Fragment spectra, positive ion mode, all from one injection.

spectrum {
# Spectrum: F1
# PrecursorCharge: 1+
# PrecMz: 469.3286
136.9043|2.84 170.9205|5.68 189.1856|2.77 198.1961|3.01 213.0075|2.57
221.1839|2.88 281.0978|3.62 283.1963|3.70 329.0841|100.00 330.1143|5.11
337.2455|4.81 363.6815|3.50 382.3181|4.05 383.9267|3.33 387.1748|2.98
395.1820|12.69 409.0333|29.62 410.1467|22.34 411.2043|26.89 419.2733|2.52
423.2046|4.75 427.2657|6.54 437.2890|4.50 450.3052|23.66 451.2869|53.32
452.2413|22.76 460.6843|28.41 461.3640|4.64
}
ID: Tentative composition C28H46NaO4+. This ion alone may not settle the call. tR 15.0 min.

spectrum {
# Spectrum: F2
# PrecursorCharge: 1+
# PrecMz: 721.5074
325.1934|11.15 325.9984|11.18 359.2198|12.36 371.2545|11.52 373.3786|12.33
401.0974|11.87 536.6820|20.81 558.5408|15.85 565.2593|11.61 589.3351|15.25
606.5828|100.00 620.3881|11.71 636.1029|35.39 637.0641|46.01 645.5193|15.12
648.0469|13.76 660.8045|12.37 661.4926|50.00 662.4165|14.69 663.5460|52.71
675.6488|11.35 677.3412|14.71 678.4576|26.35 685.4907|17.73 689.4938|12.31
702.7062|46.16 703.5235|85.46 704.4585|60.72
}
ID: Mass differences fit 2 H2O to 685.4907. No confident formula. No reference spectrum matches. tR 15.0 min.

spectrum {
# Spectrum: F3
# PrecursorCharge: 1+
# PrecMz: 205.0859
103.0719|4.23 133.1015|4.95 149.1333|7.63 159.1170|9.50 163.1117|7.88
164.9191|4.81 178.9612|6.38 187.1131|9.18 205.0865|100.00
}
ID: Tentative composition C12H13O3+. A better scan would help confirm this. tR 15.1 min.

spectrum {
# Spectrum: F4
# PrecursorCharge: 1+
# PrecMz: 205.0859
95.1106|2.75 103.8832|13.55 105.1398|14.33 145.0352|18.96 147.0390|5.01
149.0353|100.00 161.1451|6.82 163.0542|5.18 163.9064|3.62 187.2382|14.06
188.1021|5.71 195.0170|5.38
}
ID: Tentative composition C12H13O3+. A better scan would help confirm this. Much of the strong signal is not assigned to this ion. tR 15.1 min.

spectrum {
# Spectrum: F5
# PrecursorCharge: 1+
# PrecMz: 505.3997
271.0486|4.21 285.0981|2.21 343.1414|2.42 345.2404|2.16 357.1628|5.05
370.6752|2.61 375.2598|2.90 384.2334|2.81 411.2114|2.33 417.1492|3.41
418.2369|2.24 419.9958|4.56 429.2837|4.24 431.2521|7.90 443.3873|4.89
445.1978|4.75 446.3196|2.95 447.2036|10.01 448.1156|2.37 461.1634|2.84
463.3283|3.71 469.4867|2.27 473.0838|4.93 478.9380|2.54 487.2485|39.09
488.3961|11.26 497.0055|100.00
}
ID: Tentative composition C30H53N2O4+. A better scan would help confirm this. Much of the strong signal is not assigned to this ion. tR 15.1 min.

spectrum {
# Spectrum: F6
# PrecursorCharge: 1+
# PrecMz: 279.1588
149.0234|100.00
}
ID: Likely formula C16H22O4 ([M+H]+, ion C16H23O4+). Likely class: Benzene and substituted derivatives. A better scan would help confirm this. Estimated probability 0.77. tR 15.2 min.
Peak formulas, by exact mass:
  149.0234 = C8H5O3+
Chance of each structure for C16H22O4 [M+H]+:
  Dibutyl phthalate, CCCCOC(=O)c1ccccc1C(=O)OCCCC 0.25
  Octyl hydrogen phthalate, CCCCCCCCOC(=O)c1ccccc1C(=O)O 0.06
  Diisobutyl phthalate, CC(C)COC(=O)c1ccccc1C(=O)OCC(C)C 0.06
  none of these 0.63

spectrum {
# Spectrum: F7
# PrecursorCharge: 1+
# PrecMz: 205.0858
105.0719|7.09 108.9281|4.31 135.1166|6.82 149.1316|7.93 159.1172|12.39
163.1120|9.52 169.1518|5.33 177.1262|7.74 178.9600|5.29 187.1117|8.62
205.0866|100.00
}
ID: Tentative composition C12H13O3+. A better scan would help confirm this. tR 15.2 min.

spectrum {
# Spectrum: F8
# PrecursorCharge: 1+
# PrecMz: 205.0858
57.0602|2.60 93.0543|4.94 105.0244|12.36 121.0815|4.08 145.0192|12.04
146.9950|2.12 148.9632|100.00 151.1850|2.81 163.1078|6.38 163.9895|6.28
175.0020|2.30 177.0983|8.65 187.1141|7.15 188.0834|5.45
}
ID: Tentative composition C12H13O3+. A better scan would help confirm this. Much of the strong signal is not assigned to this ion. tR 15.2 min.

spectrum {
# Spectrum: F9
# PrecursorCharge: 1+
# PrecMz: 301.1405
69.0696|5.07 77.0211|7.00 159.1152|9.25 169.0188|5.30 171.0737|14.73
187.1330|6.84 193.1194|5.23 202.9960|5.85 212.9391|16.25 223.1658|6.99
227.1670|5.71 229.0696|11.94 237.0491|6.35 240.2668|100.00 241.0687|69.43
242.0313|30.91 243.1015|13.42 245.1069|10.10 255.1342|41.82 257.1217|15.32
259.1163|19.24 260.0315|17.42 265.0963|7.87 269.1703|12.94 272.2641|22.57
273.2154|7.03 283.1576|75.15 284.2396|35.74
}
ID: Tentative composition C16H22NaO4+. This ion alone may not settle the call. Much of the strong signal is not assigned to this ion. tR 15.3 min.

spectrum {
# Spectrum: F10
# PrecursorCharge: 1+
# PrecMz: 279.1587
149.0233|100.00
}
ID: Likely formula C16H22O4 ([M+H]+, ion C16H23O4+). Likely class: Benzene and substituted derivatives. A better scan would help confirm this. Estimated probability 0.79. tR 15.3 min.
Peak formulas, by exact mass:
  149.0233 = C8H5O3+
Chance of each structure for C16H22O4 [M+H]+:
  Dibutyl phthalate, CCCCOC(=O)c1ccccc1C(=O)OCCCC 0.25
  Diisobutyl phthalate, CC(C)COC(=O)c1ccccc1C(=O)OCC(C)C 0.06
  Octyl hydrogen phthalate, CCCCCCCCOC(=O)c1ccccc1C(=O)O 0.04
  none of these 0.65

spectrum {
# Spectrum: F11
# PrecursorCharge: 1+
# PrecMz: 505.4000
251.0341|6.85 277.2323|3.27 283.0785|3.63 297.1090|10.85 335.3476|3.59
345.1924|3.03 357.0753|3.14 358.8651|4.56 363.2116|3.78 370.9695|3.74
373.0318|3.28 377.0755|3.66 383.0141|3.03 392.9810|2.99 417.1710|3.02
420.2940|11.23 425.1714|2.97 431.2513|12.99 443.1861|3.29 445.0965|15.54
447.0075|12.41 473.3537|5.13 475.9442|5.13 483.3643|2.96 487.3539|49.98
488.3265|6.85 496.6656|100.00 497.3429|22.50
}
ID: Tentative composition C30H53N2O4+. A better scan would help confirm this. Much of the strong signal is not assigned to this ion. tR 15.5 min.

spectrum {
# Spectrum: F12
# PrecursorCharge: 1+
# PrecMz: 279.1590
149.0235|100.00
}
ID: Likely formula C16H22O4 ([M+H]+, ion C16H23O4+). Likely class: Benzene and substituted derivatives. A better scan would help confirm this. Estimated probability 0.86. tR 15.5 min.
Peak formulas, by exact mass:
  149.0235 = C8H5O3+
Chance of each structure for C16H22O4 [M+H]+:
  Dibutyl phthalate, CCCCOC(=O)c1ccccc1C(=O)OCCCC 0.29
  Diisobutyl phthalate, CC(C)COC(=O)c1ccccc1C(=O)OCC(C)C 0.04
  Octyl hydrogen phthalate, CCCCCCCCOC(=O)c1ccccc1C(=O)O 0.04
  none of these 0.63

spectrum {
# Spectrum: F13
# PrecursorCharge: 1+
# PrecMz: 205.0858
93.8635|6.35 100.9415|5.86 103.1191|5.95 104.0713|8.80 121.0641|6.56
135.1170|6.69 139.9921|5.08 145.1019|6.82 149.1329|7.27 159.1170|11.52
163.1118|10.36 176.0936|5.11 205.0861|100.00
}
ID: Tentative composition C12H13O3+. A better scan would help confirm this. tR 15.6 min.

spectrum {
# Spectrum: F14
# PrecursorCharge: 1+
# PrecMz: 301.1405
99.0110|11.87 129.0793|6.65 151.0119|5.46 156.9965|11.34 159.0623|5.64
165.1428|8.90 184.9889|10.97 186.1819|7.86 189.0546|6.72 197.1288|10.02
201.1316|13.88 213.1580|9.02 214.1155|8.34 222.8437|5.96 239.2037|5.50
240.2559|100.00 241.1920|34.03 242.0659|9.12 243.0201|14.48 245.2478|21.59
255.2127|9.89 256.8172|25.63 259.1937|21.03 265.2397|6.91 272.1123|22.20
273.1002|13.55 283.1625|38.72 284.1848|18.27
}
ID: Tentative composition C16H22NaO4+. A better scan would help confirm this. Much of the strong signal is not assigned to this ion. tR 15.6 min.

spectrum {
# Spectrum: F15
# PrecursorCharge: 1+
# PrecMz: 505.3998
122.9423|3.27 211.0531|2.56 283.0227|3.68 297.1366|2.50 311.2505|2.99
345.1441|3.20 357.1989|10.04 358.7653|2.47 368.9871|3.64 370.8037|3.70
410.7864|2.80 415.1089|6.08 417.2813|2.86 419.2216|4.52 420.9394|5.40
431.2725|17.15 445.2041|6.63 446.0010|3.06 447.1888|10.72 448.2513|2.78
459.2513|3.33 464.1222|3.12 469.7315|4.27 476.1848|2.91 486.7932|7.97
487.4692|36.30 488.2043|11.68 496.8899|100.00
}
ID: Tentative composition C30H53N2O4+. A better scan would help confirm this. Much of the strong signal is not assigned to this ion. tR 15.6 min.

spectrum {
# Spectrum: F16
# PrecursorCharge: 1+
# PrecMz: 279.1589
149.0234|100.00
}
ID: Likely formula C16H22O4 ([M+H]+, ion C16H23O4+). Likely class: Benzene and substituted derivatives. A better scan would help confirm this. Estimated probability 0.86. tR 15.7 min.
Peak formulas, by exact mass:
  149.0234 = C8H5O3+
Chance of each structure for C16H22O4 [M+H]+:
  Dibutyl phthalate, CCCCOC(=O)c1ccccc1C(=O)OCCCC 0.27
  Octyl hydrogen phthalate, CCCCCCCCOC(=O)c1ccccc1C(=O)O 0.06
  Diisobutyl phthalate, CC(C)COC(=O)c1ccccc1C(=O)OCC(C)C 0.06
  none of these 0.61

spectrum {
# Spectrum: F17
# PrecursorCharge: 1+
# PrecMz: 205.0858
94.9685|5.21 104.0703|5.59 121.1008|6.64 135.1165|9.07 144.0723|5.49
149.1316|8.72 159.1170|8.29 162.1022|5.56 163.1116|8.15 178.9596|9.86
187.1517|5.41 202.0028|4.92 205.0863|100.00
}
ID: Tentative composition C12H13O3+. A better scan would help confirm this. tR 15.7 min.

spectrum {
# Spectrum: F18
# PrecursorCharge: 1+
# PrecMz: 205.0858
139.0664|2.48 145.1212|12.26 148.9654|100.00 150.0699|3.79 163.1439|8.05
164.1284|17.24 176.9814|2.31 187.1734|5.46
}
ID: Tentative composition C12H13O3+. A better scan would help confirm this. Much of the strong signal is not assigned to this ion. tR 15.7 min.

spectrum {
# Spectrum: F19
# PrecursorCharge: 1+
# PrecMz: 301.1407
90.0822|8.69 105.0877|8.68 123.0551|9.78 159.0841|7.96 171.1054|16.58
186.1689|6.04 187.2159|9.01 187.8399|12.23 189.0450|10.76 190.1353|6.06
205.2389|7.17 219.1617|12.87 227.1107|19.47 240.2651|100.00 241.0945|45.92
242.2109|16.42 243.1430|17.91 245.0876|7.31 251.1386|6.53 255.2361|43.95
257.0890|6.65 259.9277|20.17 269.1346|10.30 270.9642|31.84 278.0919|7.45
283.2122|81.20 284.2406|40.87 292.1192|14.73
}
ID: Tentative composition C16H22NaO4+. A better scan would help confirm this. Much of the strong signal is not assigned to this ion. tR 15.8 min.

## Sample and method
MS platform: LTQ Velos ETD
Sample metadata: method: LC-MS/MS lipidomics positive mode; run type: blank
Dataset: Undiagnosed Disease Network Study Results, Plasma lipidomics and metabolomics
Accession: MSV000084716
